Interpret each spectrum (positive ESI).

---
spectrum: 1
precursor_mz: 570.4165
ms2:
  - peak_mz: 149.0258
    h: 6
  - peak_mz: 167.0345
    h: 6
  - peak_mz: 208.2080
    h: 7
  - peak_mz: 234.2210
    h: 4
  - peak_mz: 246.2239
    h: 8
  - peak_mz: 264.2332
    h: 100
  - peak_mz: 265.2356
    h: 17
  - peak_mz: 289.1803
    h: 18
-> Ranked ion formulas (unconfirmed): C35H56NO5+, score 0.61. If C35H56NO5+: fragment formulas: 289.1803 C18H25O3+, 264.2332 C17H30NO+, 167.0345 C8H7O4+. Retention time: 1113 s.

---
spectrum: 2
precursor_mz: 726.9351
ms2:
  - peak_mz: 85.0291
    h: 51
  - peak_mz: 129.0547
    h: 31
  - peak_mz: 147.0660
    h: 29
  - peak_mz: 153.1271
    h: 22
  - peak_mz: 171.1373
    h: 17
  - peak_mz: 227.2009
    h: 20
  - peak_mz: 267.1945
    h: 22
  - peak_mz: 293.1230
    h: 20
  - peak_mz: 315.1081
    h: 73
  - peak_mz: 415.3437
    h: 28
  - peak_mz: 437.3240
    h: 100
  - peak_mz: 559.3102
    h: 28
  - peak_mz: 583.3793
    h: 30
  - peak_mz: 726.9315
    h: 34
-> Fragments with one fitting formula: 129.0547 C6H9O3+. Retention time: 874 s.

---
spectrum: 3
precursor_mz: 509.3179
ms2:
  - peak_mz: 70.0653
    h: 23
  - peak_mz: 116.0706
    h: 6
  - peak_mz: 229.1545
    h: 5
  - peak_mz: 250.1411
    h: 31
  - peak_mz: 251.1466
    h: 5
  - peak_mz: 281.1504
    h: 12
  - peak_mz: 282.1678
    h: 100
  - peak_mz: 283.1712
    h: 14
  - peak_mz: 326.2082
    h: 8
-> Fragments with one fitting formula: 116.0706 C5H10NO2+, 70.0653 C4H8N+. Possible markers: 70.0653 (proline immonium). Retention time: 444 s.

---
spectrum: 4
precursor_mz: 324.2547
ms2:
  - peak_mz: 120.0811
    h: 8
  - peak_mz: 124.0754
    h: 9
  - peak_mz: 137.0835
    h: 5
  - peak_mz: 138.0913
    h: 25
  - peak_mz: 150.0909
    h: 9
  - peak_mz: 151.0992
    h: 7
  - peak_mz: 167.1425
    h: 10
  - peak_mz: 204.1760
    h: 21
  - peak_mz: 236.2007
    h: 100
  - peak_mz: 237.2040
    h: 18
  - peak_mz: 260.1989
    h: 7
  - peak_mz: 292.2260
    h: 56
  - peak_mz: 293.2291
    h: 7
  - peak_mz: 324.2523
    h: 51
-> Tentative composition C19H34NO3+. (p = 0.87). Retention time: 818 s.
Peaks: 120.0811: C8H10N+; 124.0754: C7H10NO+; 138.0913: C8H12NO+; 150.0909: C9H12NO+; 167.1425: C11H19O+; 204.1760: C14H22N+; 236.2007: C15H26NO+ (C4H8O2 lost); 324.2523: precursor

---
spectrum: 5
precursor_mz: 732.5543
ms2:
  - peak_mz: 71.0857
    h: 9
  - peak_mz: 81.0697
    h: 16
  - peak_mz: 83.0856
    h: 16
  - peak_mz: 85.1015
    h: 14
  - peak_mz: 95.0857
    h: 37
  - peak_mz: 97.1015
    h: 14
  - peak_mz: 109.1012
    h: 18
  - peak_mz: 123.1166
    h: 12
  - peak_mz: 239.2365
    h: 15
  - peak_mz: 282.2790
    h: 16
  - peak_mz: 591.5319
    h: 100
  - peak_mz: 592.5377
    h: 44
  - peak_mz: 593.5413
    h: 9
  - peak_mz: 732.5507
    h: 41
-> The ion is C40H79NO8P+. (p = 0.99). Retention time: 1098 s.
Peaks: 71.0857: C5H11+; 81.0697: C6H9+; 83.0856: C6H11+; 85.1015: C6H13+; 95.0857: C7H11+; 97.1015: C7H13+; 109.1012: C8H13+; 123.1166: C9H15+; 239.2365: C16H31O+; 282.2790: C18H36NO+; 732.5507: precursor

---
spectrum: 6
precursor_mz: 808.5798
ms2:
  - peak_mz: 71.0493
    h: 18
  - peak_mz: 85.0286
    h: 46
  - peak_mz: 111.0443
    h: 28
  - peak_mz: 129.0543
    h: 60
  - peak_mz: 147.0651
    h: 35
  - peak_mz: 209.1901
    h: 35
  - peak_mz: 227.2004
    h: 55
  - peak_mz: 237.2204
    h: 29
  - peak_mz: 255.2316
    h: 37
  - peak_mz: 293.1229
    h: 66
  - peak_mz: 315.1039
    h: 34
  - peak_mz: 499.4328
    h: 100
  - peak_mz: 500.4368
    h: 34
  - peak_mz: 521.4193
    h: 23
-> The ion is C42H82NO13+. This ion alone may not settle the call. (p = 0.91). Retention time: 1119 s.
Peaks: 71.0493: C4H7O+; 85.0286: C4H5O2+; 111.0443: C6H7O2+; 129.0543: C6H9O3+; 147.0651: C6H11O4+; 209.1901: C14H25O+; 227.2004: C14H27O2+; 255.2316: C16H31O2+; 293.1229: C12H21O8+

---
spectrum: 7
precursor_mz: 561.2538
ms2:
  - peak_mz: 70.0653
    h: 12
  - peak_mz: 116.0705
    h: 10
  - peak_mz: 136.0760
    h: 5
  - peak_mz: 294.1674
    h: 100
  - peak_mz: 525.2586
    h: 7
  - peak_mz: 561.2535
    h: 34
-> Fragments with one fitting formula: 116.0705 C5H10NO2+, 70.0653 C4H8N+. Retention time: 465 s.

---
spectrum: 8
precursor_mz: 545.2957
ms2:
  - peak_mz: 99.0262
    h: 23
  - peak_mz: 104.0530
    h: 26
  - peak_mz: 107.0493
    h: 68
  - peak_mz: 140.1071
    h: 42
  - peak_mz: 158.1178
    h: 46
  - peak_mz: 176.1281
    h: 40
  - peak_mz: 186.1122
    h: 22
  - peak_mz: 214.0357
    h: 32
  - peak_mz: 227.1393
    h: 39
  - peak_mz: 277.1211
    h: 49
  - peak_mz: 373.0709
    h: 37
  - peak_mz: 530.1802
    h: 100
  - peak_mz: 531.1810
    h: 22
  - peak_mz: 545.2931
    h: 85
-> Ion C26H42N4NaO7+, likely [M+Na]+ of C26H42N4O7; structure open. A better scan would help confirm this. (p = 0.91). Retention time: 491 s.
Peaks: 107.0493: C7H7O+; 140.1071: C8H14NO+; 158.1178: C8H16NO2+; 176.1281: C8H18NO3+; 186.1122: C9H16NO3+; 214.0357: C8H8NO6+; 227.1393: C11H19N2O3+; 277.1211: C17H18NaO2+; 545.2931: precursor

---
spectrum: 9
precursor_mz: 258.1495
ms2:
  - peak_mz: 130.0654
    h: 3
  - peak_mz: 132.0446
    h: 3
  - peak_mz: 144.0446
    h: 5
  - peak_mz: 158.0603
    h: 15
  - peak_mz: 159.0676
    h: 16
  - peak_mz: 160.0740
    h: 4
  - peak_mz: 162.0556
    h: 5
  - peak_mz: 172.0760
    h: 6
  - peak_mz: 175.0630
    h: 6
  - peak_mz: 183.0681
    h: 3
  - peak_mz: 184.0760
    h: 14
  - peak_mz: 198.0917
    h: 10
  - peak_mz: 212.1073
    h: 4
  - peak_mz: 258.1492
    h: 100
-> Neutral losses: C2H6O to 212.1073. Fragments with one fitting formula: 130.0654 C9H8N+. Possible markers: 130.0654 (indole methylene). Retention time: 512 s.

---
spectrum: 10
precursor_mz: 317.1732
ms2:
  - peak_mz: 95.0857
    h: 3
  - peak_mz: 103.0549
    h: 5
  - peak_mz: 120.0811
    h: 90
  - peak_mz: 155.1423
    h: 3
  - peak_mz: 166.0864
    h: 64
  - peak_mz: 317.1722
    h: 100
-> Fragments with one fitting formula: 120.0811 C8H10N+, 103.0549 C8H7+. Possible markers: 120.0811 (phenylalanine immonium). Retention time: 683 s.

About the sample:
Organism or sample type: Burkholderia
Acquired on: impact
Preparation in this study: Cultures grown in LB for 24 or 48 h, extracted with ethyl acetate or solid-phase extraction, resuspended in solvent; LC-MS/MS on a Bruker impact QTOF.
Strain: Burkholderia multivorans CF-1
Time: 24 h
Medium: LB
Extract: solid-phase extraction
Dataset: Burkholderia trimethoprim LB
